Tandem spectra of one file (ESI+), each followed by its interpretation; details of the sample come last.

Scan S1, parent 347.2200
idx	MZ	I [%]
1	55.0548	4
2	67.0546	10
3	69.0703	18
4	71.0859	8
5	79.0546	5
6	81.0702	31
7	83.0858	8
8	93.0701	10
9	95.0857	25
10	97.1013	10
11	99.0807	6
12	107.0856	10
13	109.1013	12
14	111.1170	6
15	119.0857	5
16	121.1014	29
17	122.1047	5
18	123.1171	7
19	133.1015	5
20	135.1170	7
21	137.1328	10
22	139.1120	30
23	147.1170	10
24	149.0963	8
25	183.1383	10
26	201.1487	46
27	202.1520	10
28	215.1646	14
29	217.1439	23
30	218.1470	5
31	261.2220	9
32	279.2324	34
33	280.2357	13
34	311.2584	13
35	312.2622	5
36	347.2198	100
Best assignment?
Tentative composition C19H32NaO4+. Eluted at 341 s.
Annotated peaks: 55.0548: C4H7+; 67.0546: C5H7+; 69.0703: C5H9+; 71.0859: C5H11+; 79.0546: C6H7+; 81.0702: C6H9+; 83.0858: C6H11+; 93.0701: C7H9+; 95.0857: C7H11+; 97.1013: C7H13+; 99.0807: C6H11O+; 107.0856: C8H11+; 109.1013: C8H13+; 111.1170: C8H15+; 119.0857: C9H11+; 123.1171: C9H15+; 133.1015: C10H13+; 135.1170: C10H15+; 137.1328: C10H17+; 139.1120: C9H15O+; 147.1170: C11H15+; 149.0963: C10H13O+; 183.1383: C11H19O2+; 201.1487: C11H21O3+; 215.1646: C12H23O3+; 217.1439: C11H21O4+; 261.2220: C18H29O+ loss of CH3NaO3; 279.2324: C18H31O2+ loss of CHNaO2; 347.2198: C19H32NaO4+ (precursor)

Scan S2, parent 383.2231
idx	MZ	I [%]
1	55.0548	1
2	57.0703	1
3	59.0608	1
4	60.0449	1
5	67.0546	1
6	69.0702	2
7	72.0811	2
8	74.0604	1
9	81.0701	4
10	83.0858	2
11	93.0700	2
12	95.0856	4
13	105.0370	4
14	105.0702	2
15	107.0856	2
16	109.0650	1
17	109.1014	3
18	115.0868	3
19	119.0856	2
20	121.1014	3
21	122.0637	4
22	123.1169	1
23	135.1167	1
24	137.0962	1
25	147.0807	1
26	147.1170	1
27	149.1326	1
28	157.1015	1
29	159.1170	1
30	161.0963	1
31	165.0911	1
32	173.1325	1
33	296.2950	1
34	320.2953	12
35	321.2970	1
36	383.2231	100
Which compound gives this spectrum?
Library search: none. No confident formula. Fragments with one fitting formula: 173.1325 C13H17+, 159.1170 C12H15+, 157.1015 C12H13+, 149.1326 C11H17+, 147.1170 C11H15+, 137.0962 C9H13O+, 135.1167 C10H15+, 123.1169 C9H15+, 119.0856 C9H11+, 115.0868 C5H11N2O+, 109.1014 C8H13+, 109.0650 C7H9O+, 107.0856 C8H11+, 105.0702 C8H9+, 95.0856 C7H11+, 93.0700 C7H9+, 83.0858 C6H11+, 81.0701 C6H9+, 74.0604 C3H8NO+, 72.0811 C4H10N+, 69.0702 C5H9+, 67.0546 C5H7+, 60.0449 C2H6NO+, 59.0608 C2H7N2+, 57.0703 C4H9+. Eluted at 334 s.

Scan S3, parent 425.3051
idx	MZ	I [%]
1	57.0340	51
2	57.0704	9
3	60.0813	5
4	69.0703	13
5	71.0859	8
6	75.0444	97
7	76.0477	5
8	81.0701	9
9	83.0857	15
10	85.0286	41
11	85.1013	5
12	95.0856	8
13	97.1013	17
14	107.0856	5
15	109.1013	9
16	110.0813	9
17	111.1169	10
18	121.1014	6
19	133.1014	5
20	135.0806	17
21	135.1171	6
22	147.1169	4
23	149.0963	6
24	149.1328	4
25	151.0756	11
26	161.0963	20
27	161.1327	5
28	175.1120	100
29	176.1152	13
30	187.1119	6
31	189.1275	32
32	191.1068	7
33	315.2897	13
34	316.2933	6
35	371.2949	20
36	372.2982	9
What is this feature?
Tentative composition C28H41O3+. This scan alone may not settle the call. Eluted at 336 s.
Annotated peaks: 57.0340: C3H5O+; 57.0704: C4H9+; 69.0703: C5H9+; 71.0859: C5H11+; 75.0444: C3H7O2+; 81.0701: C6H9+; 83.0857: C6H11+; 85.0286: C4H5O2+; 85.1013: C6H13+; 95.0856: C7H11+; 97.1013: C7H13+; 107.0856: C8H11+; 109.1013: C8H13+; 111.1169: C8H15+; 133.1014: C10H13+; 135.0806: C9H11O+; 135.1171: C10H15+; 147.1169: C11H15+; 149.0963: C10H13O+; 149.1328: C11H17+; 151.0756: C9H11O2+; 161.0963: C11H13O+; 161.1327: C12H17+; 175.1120: C12H15O+; 187.1119: C13H15O+; 189.1275: C13H17O+; 191.1068: C12H15O2+; 371.2949: C25H39O2+ loss of C3H2O

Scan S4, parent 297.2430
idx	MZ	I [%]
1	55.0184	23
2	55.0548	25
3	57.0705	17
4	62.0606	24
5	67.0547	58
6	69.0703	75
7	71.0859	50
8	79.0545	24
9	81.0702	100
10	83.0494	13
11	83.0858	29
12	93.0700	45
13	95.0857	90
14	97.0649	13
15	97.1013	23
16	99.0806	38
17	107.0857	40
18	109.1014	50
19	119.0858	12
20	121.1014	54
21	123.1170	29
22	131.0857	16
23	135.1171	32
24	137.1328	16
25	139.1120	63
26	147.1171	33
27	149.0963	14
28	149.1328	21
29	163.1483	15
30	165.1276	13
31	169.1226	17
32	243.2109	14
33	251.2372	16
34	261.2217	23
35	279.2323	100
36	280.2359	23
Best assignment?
Likely the lipid FA 18:2;O (C18H32O3, [M+H]+). Eluted at 340 s.
Annotated peaks: 55.0184: C3H3O+; 55.0548: C4H7+; 57.0705: C4H9+; 67.0547: C5H7+; 69.0703: C5H9+; 71.0859: C5H11+; 79.0545: C6H7+; 81.0702: C6H9+; 83.0494: C5H7O+; 83.0858: C6H11+; 93.0700: C7H9+; 95.0857: C7H11+; 97.0649: C6H9O+; 97.1013: C7H13+; 99.0806: C6H11O+; 107.0857: C8H11+; 109.1014: C8H13+; 119.0858: C9H11+; 123.1170: C9H15+; 131.0857: C10H11+; 135.1171: C10H15+; 137.1328: C10H17+; 139.1120: C9H15O+; 147.1171: C11H15+; 149.0963: C10H13O+; 149.1328: C11H17+; 163.1483: C12H19+; 165.1276: C11H17O+; 169.1226: C10H17O2+; 243.2109: C18H27+ loss of 3 H2O; 251.2372: C17H31O+ loss of CH2O2; 261.2217: C18H29O+ loss of 2 H2O; 279.2323: C18H31O2+ loss of H2O

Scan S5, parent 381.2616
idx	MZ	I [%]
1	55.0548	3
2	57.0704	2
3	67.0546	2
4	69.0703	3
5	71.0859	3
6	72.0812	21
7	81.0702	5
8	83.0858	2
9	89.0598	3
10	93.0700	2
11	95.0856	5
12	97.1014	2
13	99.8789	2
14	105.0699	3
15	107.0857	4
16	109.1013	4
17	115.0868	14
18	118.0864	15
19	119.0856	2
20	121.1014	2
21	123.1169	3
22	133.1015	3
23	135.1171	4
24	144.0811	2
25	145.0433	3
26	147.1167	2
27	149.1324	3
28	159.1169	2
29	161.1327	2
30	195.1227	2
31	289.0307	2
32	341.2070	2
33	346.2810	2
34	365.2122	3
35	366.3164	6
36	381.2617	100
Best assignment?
Tentative composition C20H38NaO5+. Another ion of the same compound would help confirm this. Eluted at 339 s.

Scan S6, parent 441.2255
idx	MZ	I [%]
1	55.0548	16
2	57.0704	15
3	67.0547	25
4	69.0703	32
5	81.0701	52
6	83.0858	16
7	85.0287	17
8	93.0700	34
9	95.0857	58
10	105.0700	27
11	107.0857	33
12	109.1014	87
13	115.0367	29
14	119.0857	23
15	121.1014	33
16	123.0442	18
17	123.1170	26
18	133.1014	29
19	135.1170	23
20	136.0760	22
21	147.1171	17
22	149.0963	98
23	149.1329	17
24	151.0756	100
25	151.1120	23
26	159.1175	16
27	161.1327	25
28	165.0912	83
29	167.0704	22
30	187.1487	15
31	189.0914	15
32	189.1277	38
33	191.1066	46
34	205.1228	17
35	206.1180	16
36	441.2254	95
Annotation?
Tentative composition C24H34NaO6+. Eluted at 333 s.
Annotated peaks: 55.0548: C4H7+; 57.0704: C4H9+; 67.0547: C5H7+; 69.0703: C5H9+; 81.0701: C6H9+; 83.0858: C6H11+; 85.0287: C4H5O2+; 93.0700: C7H9+; 95.0857: C7H11+; 105.0700: C8H9+; 107.0857: C8H11+; 109.1014: C8H13+; 115.0367: C3H8NaO3+; 119.0857: C9H11+; 123.0442: C7H7O2+; 123.1170: C9H15+; 133.1014: C10H13+; 135.1170: C10H15+; 147.1171: C11H15+; 149.0963: C10H13O+; 149.1329: C11H17+; 151.0756: C9H11O2+; 151.1120: C10H15O+; 159.1175: C12H15+; 161.1327: C12H17+; 165.0912: C10H13O2+; 167.0704: C9H11O3+; 187.1487: C14H19+; 189.0914: C12H13O2+; 189.1277: C13H17O+; 191.1066: C12H15O2+; 205.1228: C13H17O2+; 441.2254: C24H34NaO6+ (precursor)

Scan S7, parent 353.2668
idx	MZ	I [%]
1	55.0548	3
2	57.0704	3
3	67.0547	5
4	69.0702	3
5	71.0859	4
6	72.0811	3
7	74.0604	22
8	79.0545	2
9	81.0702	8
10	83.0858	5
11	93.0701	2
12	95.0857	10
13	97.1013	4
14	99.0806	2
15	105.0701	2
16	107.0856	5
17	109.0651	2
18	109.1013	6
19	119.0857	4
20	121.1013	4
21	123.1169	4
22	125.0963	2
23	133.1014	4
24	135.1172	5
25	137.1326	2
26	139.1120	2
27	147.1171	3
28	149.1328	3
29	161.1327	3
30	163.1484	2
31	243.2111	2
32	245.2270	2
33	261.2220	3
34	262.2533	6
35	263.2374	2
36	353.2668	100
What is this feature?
Tentative composition C19H38NaO4+. Eluted at 337 s.
Annotated peaks: 55.0548: C4H7+; 57.0704: C4H9+; 67.0547: C5H7+; 69.0702: C5H9+; 71.0859: C5H11+; 79.0545: C6H7+; 81.0702: C6H9+; 83.0858: C6H11+; 93.0701: C7H9+; 95.0857: C7H11+; 97.1013: C7H13+; 99.0806: C6H11O+; 105.0701: C8H9+; 107.0856: C8H11+; 109.0651: C7H9O+; 109.1013: C8H13+; 119.0857: C9H11+; 123.1169: C9H15+; 125.0963: C8H13O+; 133.1014: C10H13+; 135.1172: C10H15+; 137.1326: C10H17+; 139.1120: C9H15O+; 147.1171: C11H15+; 149.1328: C11H17+; 161.1327: C12H17+; 163.1484: C12H19+; 243.2111: C18H27+; 245.2270: C18H29+; 261.2220: C18H29O+ loss of CH9NaO3; 263.2374: C18H31O+ loss of CH7NaO3; 353.2668: C19H38NaO4+ (precursor)

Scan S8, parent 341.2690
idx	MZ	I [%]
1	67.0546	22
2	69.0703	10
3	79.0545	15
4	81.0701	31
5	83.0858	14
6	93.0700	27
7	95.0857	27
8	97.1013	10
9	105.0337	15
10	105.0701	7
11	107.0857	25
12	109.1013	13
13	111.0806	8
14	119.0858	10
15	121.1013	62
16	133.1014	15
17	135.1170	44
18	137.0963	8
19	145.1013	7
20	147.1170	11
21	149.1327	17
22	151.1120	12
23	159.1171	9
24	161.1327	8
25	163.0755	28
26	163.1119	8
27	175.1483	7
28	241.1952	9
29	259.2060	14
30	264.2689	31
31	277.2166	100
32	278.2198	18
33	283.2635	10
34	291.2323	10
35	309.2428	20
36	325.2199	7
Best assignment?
Ion C20H37O4+, likely [M+H]+ of C20H36O4; structure open. Eluted at 338 s.
Annotated peaks: 67.0546: C5H7+; 69.0703: C5H9+; 79.0545: C6H7+; 81.0701: C6H9+; 83.0858: C6H11+; 93.0700: C7H9+; 95.0857: C7H11+; 97.1013: C7H13+; 105.0337: C7H5O+; 105.0701: C8H9+; 107.0857: C8H11+; 109.1013: C8H13+; 111.0806: C7H11O+; 119.0858: C9H11+; 133.1014: C10H13+; 135.1170: C10H15+; 137.0963: C9H13O+; 145.1013: C11H13+; 147.1170: C11H15+; 149.1327: C11H17+; 151.1120: C10H15O+; 159.1171: C12H15+; 161.1327: C12H17+; 163.0755: C10H11O2+; 163.1119: C11H15O+; 175.1483: C13H19+; 241.1952: C18H25+; 259.2060: C18H27O+ loss of C2H10O3; 277.2166: C18H29O2+ loss of C2H8O2; 283.2635: C18H35O2+ loss of C2H2O2; 291.2323: C19H31O2+ loss of CH6O2; 309.2428: C19H33O3+ loss of CH4O
Structure candidates for C20H36O4 [M+H]+, most likely first: dimethyl (E)-octadec-9-enedioate, COC(=O)CCCCCCCC=CCCCCCCCC(=O)OC, p=43%; other, p=57%

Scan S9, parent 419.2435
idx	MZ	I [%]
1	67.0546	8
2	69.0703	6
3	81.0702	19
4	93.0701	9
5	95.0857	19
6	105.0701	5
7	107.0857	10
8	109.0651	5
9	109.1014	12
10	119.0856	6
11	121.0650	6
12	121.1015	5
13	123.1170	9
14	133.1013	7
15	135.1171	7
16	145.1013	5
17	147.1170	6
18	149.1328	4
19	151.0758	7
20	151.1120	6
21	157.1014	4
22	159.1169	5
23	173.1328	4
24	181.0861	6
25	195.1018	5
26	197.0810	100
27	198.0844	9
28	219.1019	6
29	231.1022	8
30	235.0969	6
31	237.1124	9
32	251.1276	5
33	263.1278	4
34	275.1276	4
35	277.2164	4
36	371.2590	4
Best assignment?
Ion C24H35O6+, likely [M+H]+ of C24H34O6; structure open. Class: Prenol lipids. Eluted at 333 s.
Annotated peaks: 67.0546: C5H7+; 69.0703: C5H9+; 81.0702: C6H9+; 93.0701: C7H9+; 95.0857: C7H11+; 105.0701: C8H9+; 107.0857: C8H11+; 109.0651: C7H9O+; 109.1014: C8H13+; 119.0856: C9H11+; 121.0650: C8H9O+; 123.1170: C9H15+; 133.1013: C10H13+; 135.1171: C10H15+; 145.1013: C11H13+; 147.1170: C11H15+; 149.1328: C11H17+; 151.0758: C9H11O2+; 151.1120: C10H15O+; 159.1169: C12H15+; 173.1328: C13H17+; 181.0861: C10H13O3+; 195.1018: C11H15O3+; 197.0810: C10H13O4+; 219.1019: C13H15O3+; 231.1022: C14H15O3+; 235.0969: C13H15O4+; 237.1124: C13H17O4+; 251.1276: C14H19O4+; 263.1278: C15H19O4+; 277.2164: C18H29O2+
Structure candidates for C24H34O6 [M+H]+, most likely first: COC1=C(OC)C(=O)C(CC=C(C)CCC=C(C)CCCC(C)C(=O)O)=C(C)C1=O (in silico), p=11%; other, p=89%

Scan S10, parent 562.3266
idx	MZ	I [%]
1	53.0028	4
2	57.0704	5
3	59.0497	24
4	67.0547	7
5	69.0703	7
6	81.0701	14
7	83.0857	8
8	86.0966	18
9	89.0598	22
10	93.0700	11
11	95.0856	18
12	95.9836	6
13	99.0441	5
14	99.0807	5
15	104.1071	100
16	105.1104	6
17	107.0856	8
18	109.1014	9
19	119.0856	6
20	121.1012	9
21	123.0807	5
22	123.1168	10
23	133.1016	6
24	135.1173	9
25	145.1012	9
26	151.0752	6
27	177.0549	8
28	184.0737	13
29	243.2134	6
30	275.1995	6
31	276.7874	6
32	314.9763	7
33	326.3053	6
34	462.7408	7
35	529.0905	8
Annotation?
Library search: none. No confident formula. Fragments with one fitting formula: 145.1012 C11H13+, 135.1173 C10H15+, 133.1016 C10H13+, 123.1168 C9H15+, 123.0807 C8H11O+, 119.0856 C9H11+, 109.1014 C8H13+, 107.0856 C8H11+, 104.1071 C5H14NO+, 99.0807 C6H11O+, 99.0441 C5H7O2+, 95.0856 C7H11+, 93.0700 C7H9+, 89.0598 C4H9O2+, 86.0966 C5H12N+, 83.0857 C6H11+, 81.0701 C6H9+, 69.0703 C5H9+, 67.0547 C5H7+, 59.0497 C3H7O+, 57.0704 C4H9+. Eluted at 338 s.

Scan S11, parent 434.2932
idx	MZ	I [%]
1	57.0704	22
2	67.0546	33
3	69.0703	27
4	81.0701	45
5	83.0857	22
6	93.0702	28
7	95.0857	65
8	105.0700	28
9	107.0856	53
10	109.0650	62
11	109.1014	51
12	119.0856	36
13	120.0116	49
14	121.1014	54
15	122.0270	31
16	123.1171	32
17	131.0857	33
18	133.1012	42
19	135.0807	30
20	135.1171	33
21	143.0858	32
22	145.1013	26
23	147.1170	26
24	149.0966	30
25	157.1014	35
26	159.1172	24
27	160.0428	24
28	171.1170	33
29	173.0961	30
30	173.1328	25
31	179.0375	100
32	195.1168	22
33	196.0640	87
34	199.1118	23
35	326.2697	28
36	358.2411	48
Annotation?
Ion C22H44NO5S+, likely [M+H]+ of C22H43NO5S; structure open. This scan alone may not settle the call. Eluted at 336 s.
Annotated peaks: 57.0704: C4H9+; 67.0546: C5H7+; 69.0703: C5H9+; 81.0701: C6H9+; 83.0857: C6H11+; 93.0702: C7H9+; 95.0857: C7H11+; 105.0700: C8H9+; 107.0856: C8H11+; 109.0650: C7H9O+; 109.1014: C8H13+; 119.0856: C9H11+; 120.0116: C3H6NO2S+; 122.0270: C3H8NO2S+; 123.1171: C9H15+; 131.0857: C10H11+; 133.1012: C10H13+; 135.0807: C9H11O+; 135.1171: C10H15+; 143.0858: C11H11+; 145.1013: C11H13+; 147.1170: C11H15+; 149.0966: C10H13O+; 157.1014: C12H13+; 159.1172: C12H15+; 160.0428: C6H10NO2S+; 171.1170: C13H15+; 173.0961: C12H13O+; 173.1328: C13H17+; 179.0375: C6H11O4S+; 195.1168: C15H15+; 196.0640: C6H14NO4S+; 199.1118: C14H15O+; 326.2697: C19H36NO3+; 358.2411: C19H36NO3S+ loss of C3H8O2
Structure candidates for C22H43NO5S [M+H]+, most likely first: CCCCCCCCCCCCCCCC(=O)NC(CSCC(O)CO)C(=O)O, p=44%; CCCCCCCCCCCCCCCC(=O)NC(CSC(CO)CO)C(=O)O, p=6%; other, p=50%

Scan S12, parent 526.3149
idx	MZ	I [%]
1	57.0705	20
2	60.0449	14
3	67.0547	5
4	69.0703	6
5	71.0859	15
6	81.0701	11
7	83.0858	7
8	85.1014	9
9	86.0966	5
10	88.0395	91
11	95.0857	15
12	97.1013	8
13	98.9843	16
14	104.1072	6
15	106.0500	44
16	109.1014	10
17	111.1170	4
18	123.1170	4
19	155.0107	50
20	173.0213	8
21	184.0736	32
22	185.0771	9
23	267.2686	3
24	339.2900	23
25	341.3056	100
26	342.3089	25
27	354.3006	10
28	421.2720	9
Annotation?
Tentatively the lipid LPS 18:0 (C24H48NO9P, [M+H]+). Eluted at 333 s.
Annotated peaks: 57.0705: C4H9+; 60.0449: C2H6NO+; 67.0547: C5H7+; 69.0703: C5H9+; 71.0859: C5H11+; 81.0701: C6H9+; 83.0858: C6H11+; 85.1014: C6H13+; 86.0966: C5H12N+; 88.0395: C3H6NO2+; 95.0857: C7H11+; 97.1013: C7H13+; 98.9843: H4O4P+; 104.1072: C5H14NO+; 106.0500: C3H8NO3+; 109.1014: C8H13+; 155.0107: C3H8O5P+; 173.0213: C3H10O6P+; 184.0736: C5H15NO4P+; 339.2900: C21H39O3+; 341.3056: C21H41O3+; 354.3006: C21H40NO3+; 421.2720: C21H42O6P+

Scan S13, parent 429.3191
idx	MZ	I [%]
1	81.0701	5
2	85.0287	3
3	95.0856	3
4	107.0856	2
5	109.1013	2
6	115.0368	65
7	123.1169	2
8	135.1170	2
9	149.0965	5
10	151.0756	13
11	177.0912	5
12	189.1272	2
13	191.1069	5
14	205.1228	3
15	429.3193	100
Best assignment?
Ion C22H46NaO6+, likely [M+Na]+ of C22H46O6; structure open. Eluted at 335 s.
Annotated peaks: 81.0701: C6H9+; 85.0287: C4H5O2+; 95.0856: C7H11+; 115.0368: C3H8NaO3+; 149.0965: C10H13O+; 151.0756: C9H11O2+; 429.3193: C22H46NaO6+ (precursor)

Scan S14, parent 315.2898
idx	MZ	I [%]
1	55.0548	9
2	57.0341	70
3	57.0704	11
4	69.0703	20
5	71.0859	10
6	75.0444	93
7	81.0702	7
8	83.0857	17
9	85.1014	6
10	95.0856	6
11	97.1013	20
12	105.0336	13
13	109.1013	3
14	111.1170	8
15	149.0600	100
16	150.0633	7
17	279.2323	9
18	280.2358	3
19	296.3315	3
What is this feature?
Ion C19H39O3+, likely [M+H]+ of C19H38O3; structure open. Eluted at 338 s.
Annotated peaks: 55.0548: C4H7+; 57.0341: C3H5O+; 57.0704: C4H9+; 69.0703: C5H9+; 71.0859: C5H11+; 75.0444: C3H7O2+; 81.0702: C6H9+; 83.0857: C6H11+; 85.1014: C6H13+; 95.0856: C7H11+; 97.1013: C7H13+; 111.1170: C8H15+

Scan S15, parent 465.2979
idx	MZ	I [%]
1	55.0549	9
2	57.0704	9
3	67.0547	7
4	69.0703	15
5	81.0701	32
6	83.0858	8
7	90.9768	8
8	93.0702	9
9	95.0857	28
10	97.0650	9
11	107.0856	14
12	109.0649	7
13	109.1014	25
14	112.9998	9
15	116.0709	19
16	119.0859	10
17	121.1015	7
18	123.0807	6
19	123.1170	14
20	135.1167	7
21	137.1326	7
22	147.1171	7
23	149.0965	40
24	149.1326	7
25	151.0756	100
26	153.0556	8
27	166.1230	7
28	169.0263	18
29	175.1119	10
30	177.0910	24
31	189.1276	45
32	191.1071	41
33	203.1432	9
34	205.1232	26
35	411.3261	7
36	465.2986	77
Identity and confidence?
Ion C28H42NaO4+, likely [M+Na]+ of C28H42O4; structure open. This scan alone may not settle the call. Eluted at 335 s.
Annotated peaks: 55.0549: C4H7+; 57.0704: C4H9+; 67.0547: C5H7+; 69.0703: C5H9+; 81.0701: C6H9+; 83.0858: C6H11+; 93.0702: C7H9+; 95.0857: C7H11+; 97.0650: C6H9O+; 107.0856: C8H11+; 109.0649: C7H9O+; 109.1014: C8H13+; 119.0859: C9H11+; 123.0807: C8H11O+; 123.1170: C9H15+; 135.1167: C10H15+; 137.1326: C10H17+; 147.1171: C11H15+; 149.0965: C10H13O+; 149.1326: C11H17+; 151.0756: C9H11O2+; 153.0556: C8H9O3+; 169.0263: C9H6NaO2+; 175.1119: C12H15O+; 177.0910: C11H13O2+; 189.1276: C13H17O+; 191.1071: C12H15O2+; 203.1432: C14H19O+; 205.1232: C13H17O2+; 465.2986: C28H42NaO4+ (precursor)

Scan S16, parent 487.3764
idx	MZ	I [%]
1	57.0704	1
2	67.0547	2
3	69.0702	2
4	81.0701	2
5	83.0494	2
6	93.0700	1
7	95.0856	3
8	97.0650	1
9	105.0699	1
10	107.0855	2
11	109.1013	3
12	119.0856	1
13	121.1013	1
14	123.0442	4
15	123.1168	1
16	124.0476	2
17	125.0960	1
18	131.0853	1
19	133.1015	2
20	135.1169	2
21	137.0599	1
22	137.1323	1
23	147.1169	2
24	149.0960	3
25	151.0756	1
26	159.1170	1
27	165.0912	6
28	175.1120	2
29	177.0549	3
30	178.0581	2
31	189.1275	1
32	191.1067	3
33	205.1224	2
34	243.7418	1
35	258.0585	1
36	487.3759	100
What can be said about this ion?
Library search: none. No confident formula. Fragments with one fitting formula: 165.0912 C10H13O2+, 159.1170 C12H15+, 151.0756 C9H11O2+, 149.0960 C10H13O+, 147.1169 C11H15+, 137.1323 C10H17+, 137.0599 C8H9O2+, 135.1169 C10H15+, 133.1015 C10H13+, 131.0853 C10H11+, 125.0960 C8H13O+, 123.1168 C9H15+, 123.0442 C7H7O2+, 119.0856 C9H11+, 109.1013 C8H13+, 107.0855 C8H11+, 105.0699 C8H9+, 97.0650 C6H9O+, 95.0856 C7H11+, 93.0700 C7H9+, 83.0494 C5H7O+, 81.0701 C6H9+, 69.0702 C5H9+, 67.0547 C5H7+, 57.0704 C4H9+. Eluted at 339 s.

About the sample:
Sample origin: Mus musculus
Acquired on: Q Exactive
Material: feces
Method: C18 positive mode DDA Q Exactive
Data set: Maternal Infant Mouse Antibiotics
Repository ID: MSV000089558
